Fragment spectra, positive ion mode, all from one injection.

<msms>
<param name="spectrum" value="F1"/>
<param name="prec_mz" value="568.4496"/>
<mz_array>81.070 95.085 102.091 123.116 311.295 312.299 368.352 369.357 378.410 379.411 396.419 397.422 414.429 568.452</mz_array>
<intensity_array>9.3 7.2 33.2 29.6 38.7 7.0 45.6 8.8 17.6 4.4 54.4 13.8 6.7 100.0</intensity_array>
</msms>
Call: By mass alone: 123.116 C9H15+, 102.091 C5H12NO+, 95.085 C7H11+, 81.070 C6H9+. Ranked ion formulas (unconfirmed): C31H63NNaO6+ 0.10. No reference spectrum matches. Retention 15.5 min.

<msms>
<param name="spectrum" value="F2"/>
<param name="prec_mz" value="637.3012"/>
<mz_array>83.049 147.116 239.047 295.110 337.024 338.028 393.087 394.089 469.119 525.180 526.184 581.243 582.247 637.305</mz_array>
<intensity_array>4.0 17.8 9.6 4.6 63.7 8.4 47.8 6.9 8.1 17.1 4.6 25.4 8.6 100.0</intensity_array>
<ion>"C5H7O+" "C11H15+" "C11H12O4P+" "C15H20O4P+" "" "" "C15H23O8P2+" "" "" "C25H35O8P2+" "" "C29H43O8P2+ (C4H8 lost)" "" "C33H51O8P2+ (precursor)"</ion>
</msms>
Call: Best ion formula, uncertain: C33H51O8P2+. Estimated probability 0.58. Retention 15.7 min.
Ranked candidates for C33H50O8P2 [M+H]+: CC(C)(C)c1ccc(OP2(=O)OCC3(CO2)COP(=O)(Oc2ccc(C(C)(C)C)cc2C(C)(C)C)OC3)c(C(C)(C)C)c1 0.47 | none of these 0.53

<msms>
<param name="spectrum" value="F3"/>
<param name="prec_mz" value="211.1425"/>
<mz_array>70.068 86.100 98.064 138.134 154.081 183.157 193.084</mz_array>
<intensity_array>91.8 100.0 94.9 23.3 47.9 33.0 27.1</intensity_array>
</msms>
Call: Likely formula C11H18N2O2 ([M+H]+, ion C11H19N2O2+). Retention 15.2 min.

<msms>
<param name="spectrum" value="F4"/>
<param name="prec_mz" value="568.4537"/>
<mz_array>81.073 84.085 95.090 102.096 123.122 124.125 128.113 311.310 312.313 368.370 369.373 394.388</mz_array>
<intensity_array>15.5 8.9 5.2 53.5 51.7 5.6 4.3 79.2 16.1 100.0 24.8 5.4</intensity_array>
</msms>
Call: Best ion formula, uncertain: C33H62NO6+. A better scan would help confirm this. Much of the strong signal is not assigned to this ion. Retention 15.2 min.

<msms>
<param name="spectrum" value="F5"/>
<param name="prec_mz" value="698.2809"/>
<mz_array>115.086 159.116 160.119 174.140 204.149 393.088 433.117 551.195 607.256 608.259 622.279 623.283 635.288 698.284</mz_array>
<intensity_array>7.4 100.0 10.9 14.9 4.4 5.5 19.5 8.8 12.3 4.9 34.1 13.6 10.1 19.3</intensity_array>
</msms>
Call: By mass alone: 159.116 C12H15+, 115.086 C5H11N2O+. No confident formula. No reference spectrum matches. Retention 15.4 min.

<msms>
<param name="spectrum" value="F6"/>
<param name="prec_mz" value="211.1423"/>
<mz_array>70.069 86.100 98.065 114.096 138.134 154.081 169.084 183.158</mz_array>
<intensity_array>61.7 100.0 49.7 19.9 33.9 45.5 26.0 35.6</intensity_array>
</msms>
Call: Ion formula C11H19N2O2+; adduct and structure open. Retention 15.2 min.

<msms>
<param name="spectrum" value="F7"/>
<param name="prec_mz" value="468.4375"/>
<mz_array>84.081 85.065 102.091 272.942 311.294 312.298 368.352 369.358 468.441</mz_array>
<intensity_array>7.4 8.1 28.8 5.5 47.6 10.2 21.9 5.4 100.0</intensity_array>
<ion>"C5H10N+" "C5H9O+" "C5H12NO+" "" "C20H39O2+" "" "C23H46NO2+" "" "C29H58NO3+ (precursor)"</ion>
</msms>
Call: [M+H]+ of C29H57NO3; a weak lead is CCCCCCCCCCCCCCCCCC(=O)OCCN1C(C)(C)CC(O)CC1(C)C or something close to it. Class: Fatty Acyls. Estimated probability 0.59. Retention 15.0 min.
Ranked candidates for C29H57NO3 [M+H]+: CCCCCCCCCCCCCCCCCC(=O)OCCN1C(C)(C)CC(O)CC1(C)C 0.59 | none of these 0.41

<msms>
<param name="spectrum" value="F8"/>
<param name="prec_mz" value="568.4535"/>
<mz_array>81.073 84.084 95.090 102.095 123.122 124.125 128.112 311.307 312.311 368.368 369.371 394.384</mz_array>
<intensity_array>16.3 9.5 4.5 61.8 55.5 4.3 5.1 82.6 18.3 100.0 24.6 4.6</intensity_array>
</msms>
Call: Ion formula C33H62NO6+; adduct and structure open. A better scan would help confirm this. Much of the strong signal is not assigned to this ion. Retention 15.2 min.

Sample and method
Species: Burkholderia
Acquired on: impact
Extract: ethyl acetate
Time: 48 h
Medium: LB
Strain: Burkholderia cenocepacia J2315
Genotype: wild type
Project: Burkholderia trimethoprim LB
Accession: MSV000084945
